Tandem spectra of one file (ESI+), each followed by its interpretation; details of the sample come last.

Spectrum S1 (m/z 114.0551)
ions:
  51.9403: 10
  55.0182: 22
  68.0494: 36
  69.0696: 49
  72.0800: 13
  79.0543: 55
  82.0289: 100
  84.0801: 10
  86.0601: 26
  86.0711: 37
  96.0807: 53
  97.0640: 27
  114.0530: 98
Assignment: Likely formula C5H7NO2 ([M+H]+, ion C5H8NO2+). The spectrum may be mixed. It comes off at 11.6 min. Collision energy 32.

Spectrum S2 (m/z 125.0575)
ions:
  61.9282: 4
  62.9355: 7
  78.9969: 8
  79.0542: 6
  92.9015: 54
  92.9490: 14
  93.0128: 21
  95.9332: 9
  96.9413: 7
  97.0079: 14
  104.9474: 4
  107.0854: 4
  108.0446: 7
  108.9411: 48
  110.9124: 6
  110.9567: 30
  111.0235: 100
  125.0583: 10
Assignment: Not annotated. The spectrum may be mixed. It comes off at 11.6 min. Collision energy 32.

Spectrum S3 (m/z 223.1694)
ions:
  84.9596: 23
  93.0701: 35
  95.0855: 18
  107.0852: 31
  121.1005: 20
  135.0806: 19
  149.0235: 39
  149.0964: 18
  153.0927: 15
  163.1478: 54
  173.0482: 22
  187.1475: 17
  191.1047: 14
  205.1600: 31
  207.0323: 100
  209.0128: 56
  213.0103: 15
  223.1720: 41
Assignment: Best ion formula, uncertain: C14H23O2+. The spectrum may be mixed. It comes off at 11.6 min. Collision energy 32.

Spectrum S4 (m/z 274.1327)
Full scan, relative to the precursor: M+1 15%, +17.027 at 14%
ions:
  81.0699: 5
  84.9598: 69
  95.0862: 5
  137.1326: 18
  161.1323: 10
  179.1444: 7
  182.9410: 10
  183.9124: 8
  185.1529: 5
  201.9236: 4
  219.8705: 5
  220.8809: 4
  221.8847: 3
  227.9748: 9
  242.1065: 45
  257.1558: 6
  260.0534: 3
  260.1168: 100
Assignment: Neutral losses: CH4O to 242.1065. Low-mass fragments fit 137.1326 C10H17+. It comes off at 11.6 min. Collision energy 32.

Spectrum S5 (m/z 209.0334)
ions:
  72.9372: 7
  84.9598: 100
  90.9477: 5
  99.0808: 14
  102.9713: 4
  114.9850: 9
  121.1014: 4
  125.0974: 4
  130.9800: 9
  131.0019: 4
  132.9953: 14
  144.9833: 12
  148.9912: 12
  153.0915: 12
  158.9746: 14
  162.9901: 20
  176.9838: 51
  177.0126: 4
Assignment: Likely inorganic or metal-containing ion. Estimated probability 0.80. The spectrum may be mixed. It comes off at 11.6 min. Collision energy 32.

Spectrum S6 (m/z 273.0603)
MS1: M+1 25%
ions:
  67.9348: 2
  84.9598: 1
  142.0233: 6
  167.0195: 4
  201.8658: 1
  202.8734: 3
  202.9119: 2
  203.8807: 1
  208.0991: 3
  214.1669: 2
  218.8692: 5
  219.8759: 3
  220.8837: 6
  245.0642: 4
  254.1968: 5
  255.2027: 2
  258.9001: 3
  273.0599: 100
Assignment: Unknown. It comes off at 11.6 min. Collision energy 32.

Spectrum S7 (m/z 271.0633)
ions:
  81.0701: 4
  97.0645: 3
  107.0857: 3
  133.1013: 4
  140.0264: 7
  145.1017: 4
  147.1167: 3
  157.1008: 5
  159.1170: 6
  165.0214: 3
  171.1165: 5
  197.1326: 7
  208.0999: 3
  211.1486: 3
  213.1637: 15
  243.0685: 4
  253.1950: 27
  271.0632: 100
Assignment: Low-mass fragments fit 147.1167 C11H15+, 145.1017 C11H13+, 133.1013 C10H13+, 107.0857 C8H11+, 97.0645 C6H9O+, 81.0701 C6H9+. The spectrum may be mixed. It comes off at 11.6 min. Collision energy 32.

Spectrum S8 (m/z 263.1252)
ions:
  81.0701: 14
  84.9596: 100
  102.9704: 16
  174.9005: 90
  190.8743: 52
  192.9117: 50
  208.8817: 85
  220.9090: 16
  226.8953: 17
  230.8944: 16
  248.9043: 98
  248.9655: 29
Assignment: Likely inorganic or metal-containing ion. Estimated probability 0.80. The spectrum may be mixed. It comes off at 11.6 min. Collision energy 32.

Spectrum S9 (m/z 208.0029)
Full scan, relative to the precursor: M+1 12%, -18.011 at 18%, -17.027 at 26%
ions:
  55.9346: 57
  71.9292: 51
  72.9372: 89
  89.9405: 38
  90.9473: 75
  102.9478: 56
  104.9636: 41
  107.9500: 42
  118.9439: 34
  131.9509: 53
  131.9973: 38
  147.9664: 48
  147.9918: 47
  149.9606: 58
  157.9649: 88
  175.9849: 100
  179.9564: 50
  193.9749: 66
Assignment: Likely inorganic or metal-containing ion. Estimated probability 0.80. It comes off at 11.6 min. Collision energy 32.

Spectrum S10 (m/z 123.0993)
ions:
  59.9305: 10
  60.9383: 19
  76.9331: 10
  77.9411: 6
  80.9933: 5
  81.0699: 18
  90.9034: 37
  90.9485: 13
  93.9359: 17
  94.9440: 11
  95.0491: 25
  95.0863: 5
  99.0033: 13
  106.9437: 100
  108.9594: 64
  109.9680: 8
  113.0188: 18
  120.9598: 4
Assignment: No confident match or formula. The spectrum may be mixed. It comes off at 11.6 min. Collision energy 32.

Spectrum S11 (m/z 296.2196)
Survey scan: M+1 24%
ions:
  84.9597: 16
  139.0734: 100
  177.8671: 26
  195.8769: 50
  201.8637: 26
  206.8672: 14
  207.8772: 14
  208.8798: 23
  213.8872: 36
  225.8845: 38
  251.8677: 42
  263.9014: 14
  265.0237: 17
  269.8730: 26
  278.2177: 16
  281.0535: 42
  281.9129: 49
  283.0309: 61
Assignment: Likely inorganic or metal-containing ion. A better scan would help confirm this. Estimated probability 0.78. It comes off at 11.6 min. Collision energy 32.

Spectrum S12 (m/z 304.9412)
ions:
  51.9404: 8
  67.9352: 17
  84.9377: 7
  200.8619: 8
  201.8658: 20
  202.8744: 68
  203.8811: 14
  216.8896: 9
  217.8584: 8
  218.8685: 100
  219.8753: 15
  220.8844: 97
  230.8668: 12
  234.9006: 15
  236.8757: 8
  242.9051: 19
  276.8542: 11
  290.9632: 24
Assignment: Likely inorganic or metal-containing ion. Estimated probability 0.80. The spectrum may be mixed. It comes off at 11.5 min. Collision energy 32.

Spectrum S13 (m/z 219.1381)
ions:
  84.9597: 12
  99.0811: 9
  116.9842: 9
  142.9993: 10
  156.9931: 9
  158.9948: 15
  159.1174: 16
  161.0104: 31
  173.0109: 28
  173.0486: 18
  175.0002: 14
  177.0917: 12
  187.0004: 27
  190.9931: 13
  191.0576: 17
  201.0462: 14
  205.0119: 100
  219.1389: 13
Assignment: Best ion formula, uncertain: C14H19O2+. The call may need more than this one scan. Some main peaks are unassigned, so the spectrum may be mixed. The spectrum may be mixed. It comes off at 11.6 min. Collision energy 32.

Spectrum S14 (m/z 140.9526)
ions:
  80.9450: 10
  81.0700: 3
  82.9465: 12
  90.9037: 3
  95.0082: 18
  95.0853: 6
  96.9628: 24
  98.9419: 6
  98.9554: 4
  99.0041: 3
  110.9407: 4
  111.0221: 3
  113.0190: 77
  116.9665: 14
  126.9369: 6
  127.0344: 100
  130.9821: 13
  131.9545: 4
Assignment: Not annotated. The spectrum may be mixed. It comes off at 11.6 min. Collision energy 32.

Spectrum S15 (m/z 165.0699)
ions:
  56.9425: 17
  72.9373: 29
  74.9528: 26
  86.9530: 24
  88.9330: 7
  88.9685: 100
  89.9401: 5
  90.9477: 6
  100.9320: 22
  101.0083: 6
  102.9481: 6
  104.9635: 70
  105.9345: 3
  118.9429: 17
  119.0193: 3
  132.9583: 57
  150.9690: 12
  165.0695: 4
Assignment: Best ion formula, uncertain: C13H9+. Possibly formed in the source. Some main peaks are unassigned, so the spectrum may be mixed. The spectrum may be mixed. It comes off at 11.5 min. Collision energy 32.

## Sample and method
Organism: Homo sapiens
Instrument: Thermo Q Exactive HF-X Orbitrap
Study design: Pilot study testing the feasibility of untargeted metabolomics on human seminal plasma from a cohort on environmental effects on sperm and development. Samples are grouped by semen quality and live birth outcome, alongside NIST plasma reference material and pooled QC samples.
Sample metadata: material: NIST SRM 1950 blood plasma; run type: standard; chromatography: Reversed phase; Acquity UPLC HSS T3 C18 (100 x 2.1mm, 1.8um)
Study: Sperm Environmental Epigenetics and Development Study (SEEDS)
